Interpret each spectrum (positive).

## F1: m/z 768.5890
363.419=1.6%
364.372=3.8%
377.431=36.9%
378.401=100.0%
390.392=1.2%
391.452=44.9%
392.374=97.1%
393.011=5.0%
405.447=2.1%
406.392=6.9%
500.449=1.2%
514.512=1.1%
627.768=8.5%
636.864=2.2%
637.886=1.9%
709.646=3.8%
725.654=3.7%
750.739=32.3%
Ion formula probably C44H83NO7P+. Some main peaks are unassigned, so the spectrum may be mixed. Eluted at 3689 s.

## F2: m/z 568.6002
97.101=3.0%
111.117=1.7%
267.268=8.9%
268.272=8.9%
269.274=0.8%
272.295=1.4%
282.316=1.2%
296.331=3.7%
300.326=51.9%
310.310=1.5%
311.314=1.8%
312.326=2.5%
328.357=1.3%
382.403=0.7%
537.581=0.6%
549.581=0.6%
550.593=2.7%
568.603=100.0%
Ion formula probably C37H78NO2+. This scan alone may not settle the call. Confidence 0.53. Eluted at 3692 s.
Annotated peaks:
- 568.603 precursor
- 550.593 C37H76NO+ loss of H2O
- 312.326 C20H42NO+
- 300.326 C19H42NO+
- 296.331 C20H42N+
- 267.268 C18H35O+
- 97.101 C7H13+

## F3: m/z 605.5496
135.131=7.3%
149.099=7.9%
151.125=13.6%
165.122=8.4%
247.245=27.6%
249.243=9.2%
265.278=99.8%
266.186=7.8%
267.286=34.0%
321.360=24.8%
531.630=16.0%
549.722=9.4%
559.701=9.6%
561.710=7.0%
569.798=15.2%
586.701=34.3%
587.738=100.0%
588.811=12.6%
Composition C39H73O4+; not identified further. This scan alone may not settle the call. Eluted at 3694 s.

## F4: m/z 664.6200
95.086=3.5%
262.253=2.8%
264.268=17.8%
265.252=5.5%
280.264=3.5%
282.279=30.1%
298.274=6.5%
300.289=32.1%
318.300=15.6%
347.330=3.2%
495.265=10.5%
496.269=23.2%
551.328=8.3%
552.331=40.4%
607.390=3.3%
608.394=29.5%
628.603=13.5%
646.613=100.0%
A weak lead: Cer 42:2;O3, C42H81NO4, [M+H]+. Confidence 0.58. Eluted at 3694 s.
Annotated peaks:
- 646.613 C42H80NO3+ loss of H2O
- 628.603 C42H78NO2+ loss of 2 H2O
- 318.300 C18H40NO3+
- 300.289 C18H38NO2+
- 298.274 C18H36NO2+
- 282.279 C18H36NO+
- 265.252 C18H33O+
- 264.268 C18H34N+

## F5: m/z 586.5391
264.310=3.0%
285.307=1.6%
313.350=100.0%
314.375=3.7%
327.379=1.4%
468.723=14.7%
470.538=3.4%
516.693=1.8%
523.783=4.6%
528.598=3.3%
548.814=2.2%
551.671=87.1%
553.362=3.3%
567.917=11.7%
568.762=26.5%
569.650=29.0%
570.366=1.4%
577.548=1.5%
Ion formula probably C35H72NO5+. This scan alone may not settle the call. Some main peaks are unassigned, so the spectrum may be mixed. Eluted at 3695 s.

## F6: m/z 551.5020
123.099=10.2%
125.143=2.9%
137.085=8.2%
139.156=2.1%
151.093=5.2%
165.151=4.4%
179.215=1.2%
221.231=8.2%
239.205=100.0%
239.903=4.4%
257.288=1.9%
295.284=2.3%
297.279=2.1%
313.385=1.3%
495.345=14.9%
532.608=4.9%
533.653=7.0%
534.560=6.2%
Composition C35H67O4+; not identified further. This scan alone may not settle the call. Eluted at 3696 s.

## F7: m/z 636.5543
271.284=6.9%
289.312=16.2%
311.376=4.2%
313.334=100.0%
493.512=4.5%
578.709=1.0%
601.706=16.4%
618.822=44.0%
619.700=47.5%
Ion formula probably C39H74NO5+. This scan alone may not settle the call. Eluted at 3696 s.

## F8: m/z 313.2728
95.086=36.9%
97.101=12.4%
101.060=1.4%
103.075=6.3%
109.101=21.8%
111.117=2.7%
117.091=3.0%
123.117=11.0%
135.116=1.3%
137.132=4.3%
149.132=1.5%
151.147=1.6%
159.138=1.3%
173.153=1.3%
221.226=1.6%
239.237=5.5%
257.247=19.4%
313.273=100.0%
Probably MG 16:0, C19H38O4, as [M+H-H2O]+. Confidence 0.73. Eluted at 3697 s.
Annotated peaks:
- 313.273 precursor
- 257.247 C16H33O2+ loss of C3H4O
- 239.237 C16H31O+ loss of C3H6O2
- 221.226 C16H29+ loss of C3H8O3
- 151.147 C11H19+
- 137.132 C10H17+
- 123.117 C9H15+
- 117.091 C6H13O2+
- 111.117 C8H15+
- 109.101 C8H13+
- 103.075 C5H11O2+
- 97.101 C7H13+
- 95.086 C7H11+

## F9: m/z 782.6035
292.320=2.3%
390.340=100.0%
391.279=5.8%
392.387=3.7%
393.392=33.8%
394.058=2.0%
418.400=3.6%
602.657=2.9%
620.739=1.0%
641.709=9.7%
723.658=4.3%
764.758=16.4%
A weak lead: PE 40:2, C45H86NO8P, [M+H-H2O]+. This scan alone may not settle the call. Confidence 0.69. Eluted at 3697 s.

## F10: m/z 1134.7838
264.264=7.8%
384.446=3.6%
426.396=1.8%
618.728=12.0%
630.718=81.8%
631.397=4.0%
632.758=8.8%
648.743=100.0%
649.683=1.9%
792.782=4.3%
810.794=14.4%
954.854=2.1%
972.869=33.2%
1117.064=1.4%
Composition C60H112NO18+; not identified further. This scan alone may not settle the call. Eluted at 3700 s.

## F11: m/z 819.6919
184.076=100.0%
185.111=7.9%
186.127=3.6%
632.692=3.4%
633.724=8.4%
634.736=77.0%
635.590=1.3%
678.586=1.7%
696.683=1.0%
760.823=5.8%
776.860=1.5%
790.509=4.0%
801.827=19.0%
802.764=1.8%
Probably PC O-38:1, C46H92NO7P, as [M+NH4]+. Confidence 0.77. Eluted at 3701 s.
Annotated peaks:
- 633.724 C45H93+
- 184.076 C12H10NO+

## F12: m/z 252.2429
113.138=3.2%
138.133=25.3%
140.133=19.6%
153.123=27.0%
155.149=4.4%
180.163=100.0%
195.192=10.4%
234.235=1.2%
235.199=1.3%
Ion C15H30N3+, likely [M+H]+ of C15H29N3; structure open. This scan alone may not settle the call. Confidence 0.91. Eluted at 3704 s.

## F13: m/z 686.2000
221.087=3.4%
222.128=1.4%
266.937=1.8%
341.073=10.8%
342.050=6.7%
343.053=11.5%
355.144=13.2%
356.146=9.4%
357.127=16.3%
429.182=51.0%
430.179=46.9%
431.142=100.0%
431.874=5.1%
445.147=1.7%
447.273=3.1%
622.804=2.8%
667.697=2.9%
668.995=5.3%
Likely siloxane background ion. This scan alone may not settle the call. Confidence 0.93. Eluted at 3706 s.

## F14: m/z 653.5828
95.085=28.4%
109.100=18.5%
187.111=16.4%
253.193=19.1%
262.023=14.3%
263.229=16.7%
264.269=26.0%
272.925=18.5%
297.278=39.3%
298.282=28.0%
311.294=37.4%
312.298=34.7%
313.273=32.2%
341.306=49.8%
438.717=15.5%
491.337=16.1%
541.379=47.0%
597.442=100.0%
Composition C39H77N2O5+; not identified further. This ion alone may not settle the call. Eluted at 3709 s.

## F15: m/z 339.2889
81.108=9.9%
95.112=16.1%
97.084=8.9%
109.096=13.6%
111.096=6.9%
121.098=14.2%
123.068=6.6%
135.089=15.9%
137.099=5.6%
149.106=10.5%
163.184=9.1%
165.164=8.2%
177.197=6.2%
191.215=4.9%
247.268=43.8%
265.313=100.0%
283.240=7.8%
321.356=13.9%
Composition C21H39O3+; not identified further. This scan alone may not settle the call. Some main peaks are unassigned, so the spectrum may be mixed. Eluted at 3710 s.

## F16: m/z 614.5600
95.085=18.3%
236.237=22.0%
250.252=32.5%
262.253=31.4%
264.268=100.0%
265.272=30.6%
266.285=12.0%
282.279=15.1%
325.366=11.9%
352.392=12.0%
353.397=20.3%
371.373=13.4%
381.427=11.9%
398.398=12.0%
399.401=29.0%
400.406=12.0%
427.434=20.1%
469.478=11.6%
Small ions: 95.085 C7H11+. No formula scored well. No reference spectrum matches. Eluted at 3710 s.

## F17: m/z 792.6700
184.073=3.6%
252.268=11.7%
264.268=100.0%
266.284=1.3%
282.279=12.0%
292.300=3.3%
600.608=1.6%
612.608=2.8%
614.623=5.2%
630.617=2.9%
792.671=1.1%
Probably HexCer 42:2;O2, C48H91NO8, as [M+H-H2O]+. Confidence 0.82. Eluted at 3713 s.
Annotated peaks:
- 792.671 precursor
- 614.623 C42H80NO+
- 282.279 C18H36NO+
- 264.268 C18H34N+
- 252.268 C17H34N+

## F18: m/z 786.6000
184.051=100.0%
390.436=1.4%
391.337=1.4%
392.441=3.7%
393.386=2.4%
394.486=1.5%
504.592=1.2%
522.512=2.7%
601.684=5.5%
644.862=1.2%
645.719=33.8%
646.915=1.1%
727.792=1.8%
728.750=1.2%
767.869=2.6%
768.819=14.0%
Ion formula probably C44H85NO8P+. Class: Glycerophospholipids. Confidence 0.77. Eluted at 3713 s.

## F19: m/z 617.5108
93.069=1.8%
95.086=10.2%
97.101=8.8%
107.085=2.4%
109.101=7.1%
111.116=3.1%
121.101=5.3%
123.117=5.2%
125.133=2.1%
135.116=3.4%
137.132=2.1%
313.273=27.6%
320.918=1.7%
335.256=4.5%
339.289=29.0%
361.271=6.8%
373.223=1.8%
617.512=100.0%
Ion formula probably C37H70NaO5+. Eluted at 3714 s.
Annotated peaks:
- 617.512 precursor
- 361.271 C21H38NaO3+
- 339.289 C21H39O3+
- 313.273 C19H37O3+
- 137.132 C10H17+
- 135.116 C10H15+
- 125.133 C9H17+
- 123.117 C9H15+
- 121.101 C9H13+
- 111.116 C8H15+
- 109.101 C8H13+
- 107.085 C8H11+
- 97.101 C7H13+
- 95.086 C7H11+
- 93.069 C7H9+

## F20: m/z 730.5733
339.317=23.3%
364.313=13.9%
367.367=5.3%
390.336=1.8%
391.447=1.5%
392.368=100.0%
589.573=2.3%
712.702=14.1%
Composition C41H81NO7P+; not identified further. Class: Glycerophospholipids. This scan alone may not settle the call. Confidence 0.97. Eluted at 3716 s.

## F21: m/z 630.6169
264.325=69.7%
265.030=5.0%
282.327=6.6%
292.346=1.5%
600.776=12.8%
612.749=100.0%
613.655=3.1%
Composition C42H80NO2+; not identified further. This scan alone may not settle the call. Some main peaks are unassigned, so the spectrum may be mixed. Eluted at 3716 s.

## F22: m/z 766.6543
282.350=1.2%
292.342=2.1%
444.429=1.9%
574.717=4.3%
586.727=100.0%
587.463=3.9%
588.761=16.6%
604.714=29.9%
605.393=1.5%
Composition C46H88NO7+; not identified further. This scan alone may not settle the call. Some main peaks are unassigned, so the spectrum may be mixed. Eluted at 3717 s.

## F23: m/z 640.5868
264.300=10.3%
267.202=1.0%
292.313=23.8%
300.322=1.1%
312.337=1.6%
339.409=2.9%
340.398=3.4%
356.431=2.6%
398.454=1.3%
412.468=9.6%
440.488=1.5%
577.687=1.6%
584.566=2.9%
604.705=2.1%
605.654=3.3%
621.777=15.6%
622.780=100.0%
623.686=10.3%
Ion formula probably C39H78NO5+. Some main peaks are unassigned, so the spectrum may be mixed. Eluted at 3719 s.

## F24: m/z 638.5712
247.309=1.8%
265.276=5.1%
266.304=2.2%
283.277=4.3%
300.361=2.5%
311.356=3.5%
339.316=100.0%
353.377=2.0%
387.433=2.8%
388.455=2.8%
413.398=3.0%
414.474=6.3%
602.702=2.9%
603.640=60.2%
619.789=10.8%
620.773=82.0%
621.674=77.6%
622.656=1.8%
Ion formula probably C39H76NO5+. Some main peaks are unassigned, so the spectrum may be mixed. Eluted at 3722 s.

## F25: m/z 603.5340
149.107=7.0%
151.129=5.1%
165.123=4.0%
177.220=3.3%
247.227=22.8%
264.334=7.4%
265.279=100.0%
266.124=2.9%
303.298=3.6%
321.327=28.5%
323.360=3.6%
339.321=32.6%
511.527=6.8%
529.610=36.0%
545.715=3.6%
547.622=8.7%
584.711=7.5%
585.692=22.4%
Ion formula probably C39H71O4+. This scan alone may not settle the call. Some main peaks are unassigned, so the spectrum may be mixed. Eluted at 3726 s.

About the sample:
Sample origin: Homo sapiens
Acquired on: LTQ Orbitrap Velos
Treatment: icMERS-CoV infection
Material: primary human airway epithelial cells
Method: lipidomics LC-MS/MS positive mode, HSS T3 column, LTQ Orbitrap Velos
Time: 0 h
Data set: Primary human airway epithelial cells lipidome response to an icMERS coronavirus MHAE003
